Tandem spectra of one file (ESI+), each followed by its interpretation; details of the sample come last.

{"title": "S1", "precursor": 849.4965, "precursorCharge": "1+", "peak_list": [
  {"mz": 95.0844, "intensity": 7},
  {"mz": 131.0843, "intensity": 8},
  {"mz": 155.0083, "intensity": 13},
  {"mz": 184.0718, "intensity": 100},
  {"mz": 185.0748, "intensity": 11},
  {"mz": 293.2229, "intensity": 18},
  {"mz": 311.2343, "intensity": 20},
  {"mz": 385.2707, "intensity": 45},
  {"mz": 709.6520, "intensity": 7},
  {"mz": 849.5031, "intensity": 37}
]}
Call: Fragments with one fitting formula: 131.0843 C10H11+, 95.0844 C7H11+. No formula scored well. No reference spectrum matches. Elutes at 34.4 min.

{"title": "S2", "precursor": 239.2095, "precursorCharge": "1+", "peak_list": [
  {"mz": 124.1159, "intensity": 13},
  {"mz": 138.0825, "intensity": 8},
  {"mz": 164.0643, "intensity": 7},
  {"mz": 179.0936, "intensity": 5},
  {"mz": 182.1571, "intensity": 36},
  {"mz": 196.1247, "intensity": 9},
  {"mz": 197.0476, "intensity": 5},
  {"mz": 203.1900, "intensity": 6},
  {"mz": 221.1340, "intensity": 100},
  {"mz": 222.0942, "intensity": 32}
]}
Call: Ion formula C14H27N2O+; adduct and structure open. This scan alone may not settle the call. Much of the strong signal is not assigned to this ion. Elutes at 34.4 min.

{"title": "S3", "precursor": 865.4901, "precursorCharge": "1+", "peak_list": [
  {"mz": 383.2296, "intensity": 6, "ann": "C19H37NaO4P+"},
  {"mz": 385.2833, "intensity": 3},
  {"mz": 407.2379, "intensity": 11, "ann": "C21H36NaO6+"},
  {"mz": 463.2380, "intensity": 3},
  {"mz": 481.2410, "intensity": 62},
  {"mz": 487.2431, "intensity": 5},
  {"mz": 505.1929, "intensity": 100, "ann": "C24H35NaO8P+"},
  {"mz": 506.1036, "intensity": 2},
  {"mz": 847.4818, "intensity": 16, "ann": "C48H73NaO9P+ loss of H2O"},
  {"mz": 865.5026, "intensity": 3, "ann": "C48H75NaO10P+ precursor"}
]}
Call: Ion formula probably C48H75NaO10P+. Elutes at 34.5 min.

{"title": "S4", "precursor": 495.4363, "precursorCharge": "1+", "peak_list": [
  {"mz": 95.0849, "intensity": 59, "ann": "C7H11+"},
  {"mz": 97.1005, "intensity": 11, "ann": "C7H13+"},
  {"mz": 109.1004, "intensity": 49, "ann": "C8H13+"},
  {"mz": 111.1162, "intensity": 3, "ann": "C8H15+"},
  {"mz": 123.1160, "intensity": 18, "ann": "C9H15+"},
  {"mz": 137.1313, "intensity": 6, "ann": "C10H17+"},
  {"mz": 165.1623, "intensity": 7, "ann": "C12H21+"},
  {"mz": 183.1728, "intensity": 26, "ann": "C12H23O+"},
  {"mz": 239.2346, "intensity": 10, "ann": "C16H31O+"},
  {"mz": 495.4366, "intensity": 100, "ann": "C31H59O4+ precursor"}
]}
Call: Ion formula probably C31H59O4+. Elutes at 34.6 min.

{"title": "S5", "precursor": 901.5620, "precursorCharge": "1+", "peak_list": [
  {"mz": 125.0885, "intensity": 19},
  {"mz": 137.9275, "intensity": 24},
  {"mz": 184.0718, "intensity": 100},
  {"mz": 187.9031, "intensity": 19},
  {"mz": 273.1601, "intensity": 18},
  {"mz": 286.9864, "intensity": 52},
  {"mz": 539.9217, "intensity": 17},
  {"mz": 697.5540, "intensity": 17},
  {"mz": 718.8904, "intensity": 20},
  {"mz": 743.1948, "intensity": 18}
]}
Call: Likely the lipid PC 42:11;O2 (C50H78NO10P, [M+NH4]+). Elutes at 34.6 min.

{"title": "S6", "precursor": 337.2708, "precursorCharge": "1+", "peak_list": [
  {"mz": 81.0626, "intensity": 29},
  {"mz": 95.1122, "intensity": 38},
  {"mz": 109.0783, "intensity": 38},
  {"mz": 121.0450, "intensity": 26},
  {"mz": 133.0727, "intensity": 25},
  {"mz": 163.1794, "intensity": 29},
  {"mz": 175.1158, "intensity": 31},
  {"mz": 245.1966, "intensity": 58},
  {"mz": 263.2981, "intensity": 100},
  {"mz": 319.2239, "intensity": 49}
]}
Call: Ion formula probably C21H37O3+. Much of the strong signal is not assigned to this ion. Elutes at 34.8 min.

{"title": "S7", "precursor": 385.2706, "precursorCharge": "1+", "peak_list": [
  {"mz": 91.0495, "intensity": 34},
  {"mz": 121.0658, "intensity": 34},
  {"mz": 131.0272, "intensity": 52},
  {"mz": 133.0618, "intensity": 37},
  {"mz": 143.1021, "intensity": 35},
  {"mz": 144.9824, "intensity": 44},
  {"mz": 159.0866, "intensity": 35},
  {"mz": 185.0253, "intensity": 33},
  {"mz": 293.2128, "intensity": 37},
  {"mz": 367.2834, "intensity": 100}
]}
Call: Ion formula C25H37O3+; adduct and structure open. This scan alone may not settle the call. Much of the strong signal is not assigned to this ion. Elutes at 34.9 min.

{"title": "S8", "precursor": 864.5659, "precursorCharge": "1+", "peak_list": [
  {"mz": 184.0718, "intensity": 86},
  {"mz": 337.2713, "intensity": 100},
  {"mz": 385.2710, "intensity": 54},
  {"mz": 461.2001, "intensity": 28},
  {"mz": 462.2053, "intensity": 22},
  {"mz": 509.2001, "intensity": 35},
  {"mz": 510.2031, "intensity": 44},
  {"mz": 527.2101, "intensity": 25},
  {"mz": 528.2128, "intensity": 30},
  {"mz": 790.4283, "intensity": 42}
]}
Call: No formula scored well. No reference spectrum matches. Elutes at 34.9 min.

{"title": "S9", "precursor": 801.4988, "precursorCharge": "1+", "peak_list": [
  {"mz": 183.9912, "intensity": 21, "ann": "C7H5O4P+•"},
  {"mz": 311.1714, "intensity": 11},
  {"mz": 337.2483, "intensity": 100, "ann": "C17H38O4P+"},
  {"mz": 385.2120, "intensity": 62, "ann": "C20H34O5P+"},
  {"mz": 465.2239, "intensity": 13, "ann": "C28H33O6+"},
  {"mz": 573.4358, "intensity": 12},
  {"mz": 647.5769, "intensity": 16},
  {"mz": 709.4318, "intensity": 13},
  {"mz": 727.4539, "intensity": 25},
  {"mz": 783.5305, "intensity": 81}
]}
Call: Ion formula probably C46H74O9P+. Elutes at 35.0 min.

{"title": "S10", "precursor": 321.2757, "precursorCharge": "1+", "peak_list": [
  {"mz": 95.0849, "intensity": 57, "ann": "C7H11+"},
  {"mz": 109.1004, "intensity": 42, "ann": "C8H13+"},
  {"mz": 123.1160, "intensity": 23, "ann": "C9H15+"},
  {"mz": 137.1314, "intensity": 14, "ann": "C10H17+"},
  {"mz": 151.1468, "intensity": 17, "ann": "C11H19+"},
  {"mz": 165.1625, "intensity": 16, "ann": "C12H21+"},
  {"mz": 173.1311, "intensity": 12, "ann": "C13H17+"},
  {"mz": 271.2400, "intensity": 17, "ann": "C20H31+ loss of CH6O2"},
  {"mz": 289.2504, "intensity": 26, "ann": "C20H33O+ loss of CH4O"},
  {"mz": 321.2762, "intensity": 100, "ann": "C21H37O2+ precursor"}
]}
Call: Ion C21H37O2+, likely [M+H]+ of C21H36O2; structure open. Class: Fatty Acyls. (p = 0.96). Elutes at 35.1 min.

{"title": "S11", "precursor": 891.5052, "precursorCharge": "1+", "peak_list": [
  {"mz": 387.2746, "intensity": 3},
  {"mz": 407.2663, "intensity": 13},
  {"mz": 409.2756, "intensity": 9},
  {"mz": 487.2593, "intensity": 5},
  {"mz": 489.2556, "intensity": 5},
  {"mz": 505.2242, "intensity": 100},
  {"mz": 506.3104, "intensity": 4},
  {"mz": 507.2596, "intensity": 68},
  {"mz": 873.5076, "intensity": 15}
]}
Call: Ion formula probably C50H77NaO10P+. This scan alone may not settle the call. Elutes at 35.3 min.

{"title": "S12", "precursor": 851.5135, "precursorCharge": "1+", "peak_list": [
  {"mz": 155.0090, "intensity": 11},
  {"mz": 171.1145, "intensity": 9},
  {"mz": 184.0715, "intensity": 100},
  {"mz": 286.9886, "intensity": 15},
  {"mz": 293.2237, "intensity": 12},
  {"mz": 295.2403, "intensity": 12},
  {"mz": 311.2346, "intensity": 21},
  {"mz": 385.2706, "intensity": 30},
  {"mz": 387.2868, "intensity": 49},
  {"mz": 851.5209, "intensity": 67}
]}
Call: No formula scored well. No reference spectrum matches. Elutes at 35.3 min.

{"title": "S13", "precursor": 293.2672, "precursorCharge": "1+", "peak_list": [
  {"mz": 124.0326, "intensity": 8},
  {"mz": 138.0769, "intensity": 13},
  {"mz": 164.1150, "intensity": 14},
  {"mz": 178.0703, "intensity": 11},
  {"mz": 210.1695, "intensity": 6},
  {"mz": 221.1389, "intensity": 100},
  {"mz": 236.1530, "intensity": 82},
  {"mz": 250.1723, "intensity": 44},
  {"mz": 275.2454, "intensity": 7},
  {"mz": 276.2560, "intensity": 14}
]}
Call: Ion formula C17H33N4+; adduct and structure open. This scan alone may not settle the call. Much of the strong signal is not assigned to this ion. Elutes at 35.4 min.

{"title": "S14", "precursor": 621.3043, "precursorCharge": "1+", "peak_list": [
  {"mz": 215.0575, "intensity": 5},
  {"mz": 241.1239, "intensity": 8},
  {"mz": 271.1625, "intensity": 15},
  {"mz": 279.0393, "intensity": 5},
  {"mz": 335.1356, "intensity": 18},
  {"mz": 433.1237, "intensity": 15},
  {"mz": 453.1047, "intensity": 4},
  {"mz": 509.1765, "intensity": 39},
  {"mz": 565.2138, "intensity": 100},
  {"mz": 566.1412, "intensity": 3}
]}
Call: Ion formula C33H51O7P2+; adduct and structure open. This scan alone may not settle the call. Much of the strong signal is not assigned to this ion. Elutes at 35.5 min.

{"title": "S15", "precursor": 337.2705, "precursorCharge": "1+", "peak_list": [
  {"mz": 93.0693, "intensity": 9, "ann": "C7H9+"},
  {"mz": 95.0850, "intensity": 34, "ann": "C7H11+"},
  {"mz": 97.1006, "intensity": 10, "ann": "C7H13+"},
  {"mz": 107.0848, "intensity": 9, "ann": "C8H11+"},
  {"mz": 109.1005, "intensity": 19, "ann": "C8H13+"},
  {"mz": 121.1003, "intensity": 11, "ann": "C9H13+"},
  {"mz": 123.1160, "intensity": 12, "ann": "C9H15+"},
  {"mz": 133.1002, "intensity": 10, "ann": "C10H13+"},
  {"mz": 147.1157, "intensity": 7, "ann": "C11H15+"},
  {"mz": 337.2712, "intensity": 100, "ann": "C21H37O3+ precursor"}
]}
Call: Likely the lipid MG 18:2 (C21H38O4, [M+H-H2O]+). (p = 0.72). Elutes at 35.9 min.

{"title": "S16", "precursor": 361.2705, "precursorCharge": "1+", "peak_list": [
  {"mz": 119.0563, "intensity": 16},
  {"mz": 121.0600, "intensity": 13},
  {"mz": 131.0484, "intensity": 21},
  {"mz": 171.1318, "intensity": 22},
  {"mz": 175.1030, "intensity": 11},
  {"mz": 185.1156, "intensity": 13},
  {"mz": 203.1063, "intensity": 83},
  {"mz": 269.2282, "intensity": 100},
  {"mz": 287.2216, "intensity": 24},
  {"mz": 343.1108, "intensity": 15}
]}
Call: Ion formula probably C23H37O3+. Elutes at 36.1 min.

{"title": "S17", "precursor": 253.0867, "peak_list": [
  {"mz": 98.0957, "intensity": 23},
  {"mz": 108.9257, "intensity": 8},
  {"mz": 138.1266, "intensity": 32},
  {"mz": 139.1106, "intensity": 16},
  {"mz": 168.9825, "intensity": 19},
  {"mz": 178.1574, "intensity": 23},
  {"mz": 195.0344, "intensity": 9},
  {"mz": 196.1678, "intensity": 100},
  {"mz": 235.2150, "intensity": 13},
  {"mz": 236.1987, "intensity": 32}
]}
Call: Fragments with one fitting formula: 139.1106 C9H15O+. No formula scored well. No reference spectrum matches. Elutes at 36.2 min.

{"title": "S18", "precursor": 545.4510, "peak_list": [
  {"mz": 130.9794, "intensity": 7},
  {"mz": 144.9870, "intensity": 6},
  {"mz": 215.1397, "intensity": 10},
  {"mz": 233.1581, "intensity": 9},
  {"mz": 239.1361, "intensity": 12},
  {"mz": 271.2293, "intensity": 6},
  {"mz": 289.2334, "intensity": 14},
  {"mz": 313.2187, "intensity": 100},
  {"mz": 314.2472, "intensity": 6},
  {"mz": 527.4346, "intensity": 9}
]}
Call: Ion formula C35H61O4+; adduct and structure open. This scan alone may not settle the call. Much of the strong signal is not assigned to this ion. Elutes at 36.2 min.

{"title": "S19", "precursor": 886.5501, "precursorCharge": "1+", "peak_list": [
  {"mz": 179.9879, "intensity": 2},
  {"mz": 184.0717, "intensity": 100, "ann": "C5H15NO4P+"},
  {"mz": 233.9378, "intensity": 2},
  {"mz": 382.1798, "intensity": 2}
]}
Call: [M+H-H2O]+ of C50H82NO11P; a weak lead is CCC=CCC(O)C=CC=CC=CC(O)CC=CCC=CCCC(=O)OC(COC(=O)CCCCCCCCCCc1oc(CCC)c(C)c1C)COP(=O)([O-])OCC[N+](C)(C)C or something close to it. (p = 0.51). Elutes at 36.6 min.

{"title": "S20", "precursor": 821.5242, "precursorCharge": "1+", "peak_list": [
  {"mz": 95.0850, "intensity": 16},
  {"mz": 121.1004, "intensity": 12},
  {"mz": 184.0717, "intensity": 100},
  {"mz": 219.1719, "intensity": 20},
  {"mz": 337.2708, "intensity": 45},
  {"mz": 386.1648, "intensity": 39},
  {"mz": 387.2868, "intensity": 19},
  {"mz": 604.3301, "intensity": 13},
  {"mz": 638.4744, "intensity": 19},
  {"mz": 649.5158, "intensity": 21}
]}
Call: Fragments with one fitting formula: 121.1004 C9H13+, 95.0850 C7H11+. No formula scored well. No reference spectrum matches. Elutes at 36.7 min.

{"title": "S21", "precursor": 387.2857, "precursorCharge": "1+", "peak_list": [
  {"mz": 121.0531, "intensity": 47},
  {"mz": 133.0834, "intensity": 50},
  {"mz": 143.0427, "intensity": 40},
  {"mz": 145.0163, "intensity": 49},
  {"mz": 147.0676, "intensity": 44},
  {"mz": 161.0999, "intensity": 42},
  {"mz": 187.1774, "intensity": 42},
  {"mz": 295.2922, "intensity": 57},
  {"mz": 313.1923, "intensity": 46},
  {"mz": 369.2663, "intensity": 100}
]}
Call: Ion formula C25H39O3+; adduct and structure open. This scan alone may not settle the call. Much of the strong signal is not assigned to this ion. Elutes at 36.8 min.

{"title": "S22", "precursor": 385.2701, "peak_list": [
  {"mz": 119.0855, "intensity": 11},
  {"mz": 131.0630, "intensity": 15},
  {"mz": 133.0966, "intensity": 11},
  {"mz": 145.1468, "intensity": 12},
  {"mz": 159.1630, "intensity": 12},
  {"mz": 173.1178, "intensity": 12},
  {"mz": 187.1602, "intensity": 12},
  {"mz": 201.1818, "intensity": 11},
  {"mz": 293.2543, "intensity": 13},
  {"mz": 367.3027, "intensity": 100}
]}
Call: Ion formula C25H37O3+; adduct and structure open. This scan alone may not settle the call. Much of the strong signal is not assigned to this ion. Elutes at 37.1 min.

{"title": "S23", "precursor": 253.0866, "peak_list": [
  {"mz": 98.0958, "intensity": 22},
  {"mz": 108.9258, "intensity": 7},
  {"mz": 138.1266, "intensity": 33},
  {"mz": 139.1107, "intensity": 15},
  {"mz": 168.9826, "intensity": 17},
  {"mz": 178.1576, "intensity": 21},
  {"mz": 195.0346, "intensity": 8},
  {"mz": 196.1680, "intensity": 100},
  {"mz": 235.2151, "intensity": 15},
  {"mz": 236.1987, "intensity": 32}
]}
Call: Fragments with one fitting formula: 139.1107 C9H15O+, 98.0958 C6H12N+. No formula scored well. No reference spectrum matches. Elutes at 37.3 min.

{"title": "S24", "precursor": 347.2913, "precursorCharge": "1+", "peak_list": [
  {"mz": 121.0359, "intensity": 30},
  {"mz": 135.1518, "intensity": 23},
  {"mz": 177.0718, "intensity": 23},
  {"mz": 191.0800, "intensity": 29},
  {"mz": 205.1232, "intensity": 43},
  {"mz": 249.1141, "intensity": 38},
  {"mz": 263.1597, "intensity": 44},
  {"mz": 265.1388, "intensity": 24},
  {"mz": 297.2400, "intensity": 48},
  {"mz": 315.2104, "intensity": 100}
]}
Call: Ion formula C23H39O2+; adduct and structure open. This scan alone may not settle the call. Much of the strong signal is not assigned to this ion. Elutes at 37.7 min.

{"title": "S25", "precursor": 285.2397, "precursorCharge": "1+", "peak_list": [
  {"mz": 95.0850, "intensity": 33, "ann": "C7H11+"},
  {"mz": 109.1005, "intensity": 23, "ann": "C8H13+"},
  {"mz": 116.9673, "intensity": 75},
  {"mz": 150.9547, "intensity": 28},
  {"mz": 193.0012, "intensity": 21},
  {"mz": 217.1942, "intensity": 18, "ann": "C16H25+ loss of CH8O3"},
  {"mz": 229.2146, "intensity": 18, "ann": "C14H29O2+ loss of C3H4O"},
  {"mz": 235.2036, "intensity": 15, "ann": "C16H27O+ loss of CH6O2"},
  {"mz": 271.2247, "intensity": 16, "ann": "C16H31O3+ loss of CH2"},
  {"mz": 285.2383, "intensity": 100, "ann": "C17H33O3+ precursor"}
]}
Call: Ion formula probably C17H33O3+. (p = 0.59). Elutes at 37.8 min.

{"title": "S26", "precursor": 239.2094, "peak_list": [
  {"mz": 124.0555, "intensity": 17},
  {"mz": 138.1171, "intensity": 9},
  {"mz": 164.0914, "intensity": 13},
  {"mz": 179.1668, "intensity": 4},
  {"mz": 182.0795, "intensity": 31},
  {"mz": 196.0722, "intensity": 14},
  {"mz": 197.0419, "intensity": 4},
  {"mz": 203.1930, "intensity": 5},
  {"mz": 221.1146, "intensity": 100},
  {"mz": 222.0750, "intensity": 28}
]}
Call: Ion formula C14H27N2O+; adduct and structure open. This scan alone may not settle the call. Much of the strong signal is not assigned to this ion. Elutes at 37.8 min.

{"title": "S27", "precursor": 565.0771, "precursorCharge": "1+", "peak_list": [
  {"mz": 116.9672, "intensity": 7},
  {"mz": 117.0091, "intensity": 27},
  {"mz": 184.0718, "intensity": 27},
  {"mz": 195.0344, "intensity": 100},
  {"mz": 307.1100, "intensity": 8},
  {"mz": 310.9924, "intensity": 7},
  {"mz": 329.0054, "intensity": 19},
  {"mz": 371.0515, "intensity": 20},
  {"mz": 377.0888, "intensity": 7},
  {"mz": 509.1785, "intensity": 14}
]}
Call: No formula scored well. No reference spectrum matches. Elutes at 37.9 min.

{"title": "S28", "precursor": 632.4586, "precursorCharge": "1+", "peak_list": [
  {"mz": 104.1065, "intensity": 52, "ann": "C5H14NO+"},
  {"mz": 184.0720, "intensity": 100, "ann": "C5H15NO4P+"},
  {"mz": 258.1081, "intensity": 3},
  {"mz": 614.4505, "intensity": 10, "ann": "C34H65NO6P+ loss of H2O"},
  {"mz": 632.4603, "intensity": 18, "ann": "C34H67NO7P+ precursor"}
]}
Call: A weak lead: LPC 26:2, C34H66NO7P, [M+H]+. (p = 0.69). Elutes at 38.5 min.

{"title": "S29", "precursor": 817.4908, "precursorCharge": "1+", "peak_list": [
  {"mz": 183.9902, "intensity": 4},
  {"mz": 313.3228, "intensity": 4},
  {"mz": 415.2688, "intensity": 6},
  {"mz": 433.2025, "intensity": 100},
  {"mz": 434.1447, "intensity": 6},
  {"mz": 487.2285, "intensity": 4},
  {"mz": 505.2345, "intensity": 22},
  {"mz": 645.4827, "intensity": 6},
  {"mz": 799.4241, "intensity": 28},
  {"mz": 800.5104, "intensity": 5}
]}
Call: Ion formula probably C44H75NaO10P+. Elutes at 38.5 min.

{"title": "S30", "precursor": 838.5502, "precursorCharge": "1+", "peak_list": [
  {"mz": 138.8988, "intensity": 3},
  {"mz": 184.0716, "intensity": 100, "ann": "C5H15NO4P+"},
  {"mz": 198.9721, "intensity": 7},
  {"mz": 351.1207, "intensity": 4},
  {"mz": 413.1025, "intensity": 3},
  {"mz": 437.1999, "intensity": 22},
  {"mz": 509.1961, "intensity": 5},
  {"mz": 542.5528, "intensity": 3},
  {"mz": 593.3732, "intensity": 3},
  {"mz": 604.0829, "intensity": 3}
]}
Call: Ion C46H81NO10P+, likely [M]+ of C46H81NO10P; structure open. (p = 0.73). Elutes at 38.7 min.

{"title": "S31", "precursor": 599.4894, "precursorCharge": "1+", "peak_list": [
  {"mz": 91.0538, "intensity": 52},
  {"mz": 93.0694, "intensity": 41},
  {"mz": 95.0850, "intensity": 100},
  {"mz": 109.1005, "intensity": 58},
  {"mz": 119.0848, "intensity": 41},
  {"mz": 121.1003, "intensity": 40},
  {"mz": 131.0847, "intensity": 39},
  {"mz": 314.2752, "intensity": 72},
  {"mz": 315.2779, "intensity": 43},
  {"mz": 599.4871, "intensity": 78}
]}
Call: Fragments with one fitting formula: 131.0847 C10H11+, 121.1003 C9H13+, 119.0848 C9H11+, 109.1005 C8H13+, 95.0850 C7H11+, 93.0694 C7H9+, 91.0538 C7H7+. No formula scored well. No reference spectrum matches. Elutes at 38.8 min.

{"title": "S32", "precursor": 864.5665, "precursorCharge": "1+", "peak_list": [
  {"mz": 184.0718, "intensity": 100, "ann": "C5H15NO4P+"},
  {"mz": 463.2157, "intensity": 19},
  {"mz": 481.2259, "intensity": 8},
  {"mz": 509.1990, "intensity": 42},
  {"mz": 511.2150, "intensity": 6},
  {"mz": 527.2110, "intensity": 13},
  {"mz": 569.5905, "intensity": 4},
  {"mz": 628.8553, "intensity": 4},
  {"mz": 681.4938, "intensity": 5, "ann": "C43H70O4P+"},
  {"mz": 736.0875, "intensity": 5}
]}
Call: Ion formula probably C48H83NO10P+. (p = 0.70). Elutes at 38.8 min.

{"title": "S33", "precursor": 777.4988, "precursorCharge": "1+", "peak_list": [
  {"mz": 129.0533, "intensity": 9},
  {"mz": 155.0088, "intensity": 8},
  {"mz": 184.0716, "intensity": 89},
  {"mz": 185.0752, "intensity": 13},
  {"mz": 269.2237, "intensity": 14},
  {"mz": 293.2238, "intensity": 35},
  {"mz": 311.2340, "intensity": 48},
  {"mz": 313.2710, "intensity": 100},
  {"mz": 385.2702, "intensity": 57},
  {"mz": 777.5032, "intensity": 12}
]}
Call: Fragments with one fitting formula: 129.0533 C6H9O3+. No formula scored well. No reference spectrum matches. Elutes at 38.9 min.

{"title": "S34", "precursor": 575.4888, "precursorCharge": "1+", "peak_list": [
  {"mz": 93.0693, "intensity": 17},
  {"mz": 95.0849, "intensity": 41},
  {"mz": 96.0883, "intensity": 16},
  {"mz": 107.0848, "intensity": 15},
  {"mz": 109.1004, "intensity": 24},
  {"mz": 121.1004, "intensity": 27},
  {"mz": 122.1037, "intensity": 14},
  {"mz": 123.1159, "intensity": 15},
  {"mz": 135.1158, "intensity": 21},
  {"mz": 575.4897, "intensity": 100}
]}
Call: Fragments with one fitting formula: 135.1158 C10H15+, 123.1159 C9H15+, 121.1004 C9H13+, 109.1004 C8H13+, 107.0848 C8H11+, 95.0849 C7H11+, 93.0693 C7H9+. No formula scored well. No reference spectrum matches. Elutes at 38.9 min.

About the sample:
Source: Mus musculus
Study design: Lipidomics of mouse lungs during normal postnatal development, comparing post-natal day 7, day 14 and adult animals. Lipid fractions from a modified Folch extraction were analysed by LC-MS/MS.
Strain: C57BL/6J
Method: LC-MS/MS lipidomics, HSS T3 column, Velos Orbitrap, positive mode
Material: lung
Data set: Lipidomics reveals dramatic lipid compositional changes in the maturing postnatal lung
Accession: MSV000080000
